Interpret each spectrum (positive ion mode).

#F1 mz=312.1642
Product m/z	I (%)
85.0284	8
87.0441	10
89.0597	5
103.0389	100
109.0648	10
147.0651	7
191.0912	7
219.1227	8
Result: Best ion formula, uncertain: C12H26NO8+. (p = 0.51). Eluted at 135 s.
Assigned peaks: 219.1227 = C10H19O5+ (C2H7NO3 lost) | 191.0912 = C8H15O5+ | 147.0651 = C6H11O4+ | 109.0648 = C7H9O+ | 103.0389 = C4H7O3+ | 89.0597 = C4H9O2+ | 87.0441 = C4H7O2+ | 85.0284 = C4H5O2+

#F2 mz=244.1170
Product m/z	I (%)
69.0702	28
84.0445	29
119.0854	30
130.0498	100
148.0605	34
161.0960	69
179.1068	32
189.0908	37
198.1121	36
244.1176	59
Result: Mass differences fit CH2O2 to 198.1121. Low-mass fragments fit 130.0498 C5H8NO3+, 119.0854 C9H11+, 84.0445 C4H6NO+, 69.0702 C5H9+. No formula scored well. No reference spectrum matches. Eluted at 140 s.

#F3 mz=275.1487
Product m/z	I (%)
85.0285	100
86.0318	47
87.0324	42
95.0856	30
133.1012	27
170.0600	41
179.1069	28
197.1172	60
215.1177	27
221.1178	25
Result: Best ion formula, uncertain: C13H23O6+. (p = 0.61). Eluted at 172 s.
Assigned peaks: 221.1178 = C13H17O3+ (3 H2O lost) | 197.1172 = C11H17O3+ (C2H6O3 lost) | 179.1069 = C11H15O2+ (C2H8O4 lost) | 133.1012 = C10H13+ | 95.0856 = C7H11+ | 85.0285 = C4H5O2+

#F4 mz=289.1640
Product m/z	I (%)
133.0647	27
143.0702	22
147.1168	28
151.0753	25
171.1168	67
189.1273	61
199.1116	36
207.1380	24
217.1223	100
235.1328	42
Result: Best ion formula, uncertain: C14H25O6+. (p = 0.66). Eluted at 172 s.
Assigned peaks: 235.1328 = C14H19O3+ (3 H2O lost) | 217.1223 = C14H17O2+ (H8O4 lost) | 207.1380 = C13H19O2+ (CH6O4 lost) | 199.1116 = C14H15O+ (H10O5 lost) | 189.1273 = C13H17O+ | 171.1168 = C13H15+ | 151.0753 = C9H11O2+ | 147.1168 = C11H15+ | 143.0702 = C7H11O3+ | 133.0647 = C9H9O+

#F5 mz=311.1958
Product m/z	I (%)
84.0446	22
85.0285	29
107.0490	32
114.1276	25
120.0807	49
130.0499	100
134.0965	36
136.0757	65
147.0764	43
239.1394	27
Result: Ion C16H27N2O4+, likely [M+H]+ of C16H26N2O4; structure open. Likely class: Carboxylic acids and derivatives. (p = 0.82). Eluted at 180 s.
Assigned peaks: 239.1394 = C12H19N2O3+ (C4H8O lost) | 147.0764 = C5H11N2O3+ | 136.0757 = C8H10NO+ | 134.0965 = C9H12N+ | 130.0499 = C5H8NO3+ | 120.0807 = C8H10N+ | 114.1276 = C7H16N+ | 107.0490 = C7H7O+ | 85.0285 = C4H5O2+ | 84.0446 = C4H6NO+

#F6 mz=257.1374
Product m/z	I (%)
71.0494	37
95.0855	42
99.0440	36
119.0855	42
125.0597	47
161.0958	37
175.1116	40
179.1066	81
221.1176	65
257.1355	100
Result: Mass differences fit C6H10O5 to 95.0855. Candidate ion formulas, none certain: C13H21O5+ (score 0.89, explains 91%). Under C13H21O5+: assigned ions: 221.1176 C13H17O3+, 179.1066 C11H15O2+, 175.1116 C12H15O+, 161.0958 C11H13O+, 125.0597 C7H9O2+, 119.0855 C9H11+, 99.0440 C5H7O2+, 95.0855 C7H11+, 71.0494 C4H7O+. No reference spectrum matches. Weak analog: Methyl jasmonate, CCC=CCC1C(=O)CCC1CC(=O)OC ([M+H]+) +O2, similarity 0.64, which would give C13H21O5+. Eluted at 200 s.

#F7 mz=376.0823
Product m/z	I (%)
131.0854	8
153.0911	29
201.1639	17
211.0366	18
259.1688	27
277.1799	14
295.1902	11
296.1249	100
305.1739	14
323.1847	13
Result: Ion C16H19NNaO6S+, likely [M+Na]+ of C16H19NO6S; structure open. This ion alone may not settle the call. (p = 0.81). Eluted at 237 s.
Assigned peaks: 296.1249 = C16H19NNaO3+ (SO3 lost) | 211.0366 = C11H8NaO3+ | 153.0911 = C9H13O2+ | 131.0854 = C10H11+

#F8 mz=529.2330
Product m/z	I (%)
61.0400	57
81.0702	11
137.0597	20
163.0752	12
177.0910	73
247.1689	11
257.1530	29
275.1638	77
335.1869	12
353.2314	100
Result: Low-mass fragments fit 81.0702 C6H9+. No formula scored well. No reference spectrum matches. Eluted at 247 s.

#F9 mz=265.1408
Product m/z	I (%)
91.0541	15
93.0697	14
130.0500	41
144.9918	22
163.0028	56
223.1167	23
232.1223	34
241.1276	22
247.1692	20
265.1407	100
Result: Low-mass fragments fit 130.0500 C5H8NO3+, 93.0697 C7H9+. No formula scored well. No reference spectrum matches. Eluted at 276 s.

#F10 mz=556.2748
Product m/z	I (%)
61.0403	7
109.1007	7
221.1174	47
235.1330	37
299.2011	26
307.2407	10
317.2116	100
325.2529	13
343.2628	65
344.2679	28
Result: Low-mass fragments fit 109.1007 C8H13+. No formula scored well. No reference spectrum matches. Eluted at 285 s.

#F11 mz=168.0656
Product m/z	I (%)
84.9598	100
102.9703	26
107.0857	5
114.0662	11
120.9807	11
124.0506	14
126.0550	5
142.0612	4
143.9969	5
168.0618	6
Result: Likely calcium adduct ion: CaC2H14N3O3+. (p = 0.68). Eluted at 352 s.

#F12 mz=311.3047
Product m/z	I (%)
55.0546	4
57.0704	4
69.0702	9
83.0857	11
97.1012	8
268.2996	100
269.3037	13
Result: Ion C19H39N2O+, likely [M+H]+ of C19H38N2O; structure open. (p = 0.90). Eluted at 440 s.
Assigned peaks: 268.2996 = C18H38N+ (HNCO lost) | 97.1012 = C7H13+ | 83.0857 = C6H11+ | 69.0702 = C5H9+ | 57.0704 = C4H9+ | 55.0546 = C4H7+
Possible structures for C19H38N2O [M+H]+ (probability): [(Z)-octadec-9-enyl]urea, CCCCCCCCC=CCCCCCCCCNC(N)=O (0.30) | not listed (0.70)

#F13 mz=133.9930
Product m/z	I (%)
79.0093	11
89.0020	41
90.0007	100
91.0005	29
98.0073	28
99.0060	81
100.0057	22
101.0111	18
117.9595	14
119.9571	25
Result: Mass differences fit H2S to 100.0057. No formula scored well. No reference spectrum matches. Eluted at 444 s.

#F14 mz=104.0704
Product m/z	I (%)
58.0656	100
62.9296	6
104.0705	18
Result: Ion C4H10NO2+, likely [M+H]+ of C4H9NO2; structure open. Likely class: Carboxylic acids and derivatives. (p = 0.84). Eluted at 600 s.
Assigned peaks: 104.0705 = precursor | 58.0656 = C3H8N+ (CH2O2 lost)
Possible structures for C4H9NO2 [M+H]+ (probability): 2-aminobutyric acid, CCC(N)C(=O)O (0.18) | N-Ethylglycine, CCNCC(=O)O (0.04) | Dimethylglycine, CN(C)CC(=O)O (0.04) | not listed (0.74)

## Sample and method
Organism: Homo sapiens
MS platform: Q Exactive
Study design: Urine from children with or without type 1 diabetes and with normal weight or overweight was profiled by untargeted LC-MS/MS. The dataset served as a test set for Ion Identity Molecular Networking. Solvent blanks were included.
Material: urine
Method: C18 RP-UHPLC, positive mode, Q Exactive
Study: IIN - Seed Urine Data
MassIVE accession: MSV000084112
